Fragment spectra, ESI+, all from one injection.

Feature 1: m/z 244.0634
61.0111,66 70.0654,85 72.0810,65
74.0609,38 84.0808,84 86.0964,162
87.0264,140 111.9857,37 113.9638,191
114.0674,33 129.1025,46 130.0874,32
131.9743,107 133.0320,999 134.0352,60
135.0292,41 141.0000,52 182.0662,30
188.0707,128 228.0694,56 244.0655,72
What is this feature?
Best ion formula, uncertain: C10H14NO4S+. Eluted at 1.2 min.
Peaks: 61.0111 C2H5S+; 70.0654 C4H8N+; 72.0810 C4H10N+; 84.0808 C5H10N+; 87.0264 C4H7S+; 113.9638 C3NO2S+; 131.9743 C3H2NO3S+; 133.0320 C5H9O2S+; 141.0000 C6H5O2S+; 244.0655 C10H14NO4S+ precursor

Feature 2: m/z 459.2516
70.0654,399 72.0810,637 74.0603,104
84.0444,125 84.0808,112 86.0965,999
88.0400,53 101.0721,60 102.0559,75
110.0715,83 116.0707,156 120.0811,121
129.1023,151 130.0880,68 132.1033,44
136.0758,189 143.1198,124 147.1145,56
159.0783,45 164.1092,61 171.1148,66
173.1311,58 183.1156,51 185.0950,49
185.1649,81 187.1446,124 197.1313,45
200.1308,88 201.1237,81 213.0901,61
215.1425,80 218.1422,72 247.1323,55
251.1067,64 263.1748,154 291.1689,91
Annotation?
Fragments with one fitting formula: 120.0811 C8H10N+, 116.0707 C5H10NO2+, 102.0559 C4H8NO2+, 101.0721 C4H9N2O+, 88.0400 C3H6NO2+, 86.0965 C5H12N+, 84.0808 C5H10N+, 84.0444 C4H6NO+, 74.0603 C3H8NO+, 72.0810 C4H10N+, 70.0654 C4H8N+. Candidate ion formulas, none certain: C22H39N2O6S+ (92% of fragment height). Eluted at 1.9 min.

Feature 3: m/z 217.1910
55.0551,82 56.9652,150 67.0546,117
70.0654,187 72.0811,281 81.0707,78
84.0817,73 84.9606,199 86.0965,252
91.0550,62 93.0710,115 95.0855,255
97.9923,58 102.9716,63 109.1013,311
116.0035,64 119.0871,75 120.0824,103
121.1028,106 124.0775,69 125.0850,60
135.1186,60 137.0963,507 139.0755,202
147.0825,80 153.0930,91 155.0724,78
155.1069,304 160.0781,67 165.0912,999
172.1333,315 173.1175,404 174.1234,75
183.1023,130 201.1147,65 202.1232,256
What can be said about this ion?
Neutral losses: C2H7N to 172.1333. Fragments with one fitting formula: 109.1013 C8H13+, 95.0855 C7H11+, 86.0965 C5H12N+, 84.0817 C5H10N+, 72.0811 C4H10N+, 70.0654 C4H8N+, 55.0551 C4H7+. Eluted at 2.2 min.

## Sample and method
Source: Mus musculus
Mass spectrometer: Q-Exactive
Preparation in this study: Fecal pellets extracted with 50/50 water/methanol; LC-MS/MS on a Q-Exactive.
Sample metadata: extract: 50/50 water/methanol; time: collection 2; dose: 4 weeks; treatment: room air control; setting: On counter; material: feces; medium: high-fat diet; genotype: LDLR knockout; latitude and longitude as deposited: 32.84 N, 117.26 W; cage: 12
Dataset: Mouse Fecal Metabolites
Keywords: Mouse, Fecal, Feces
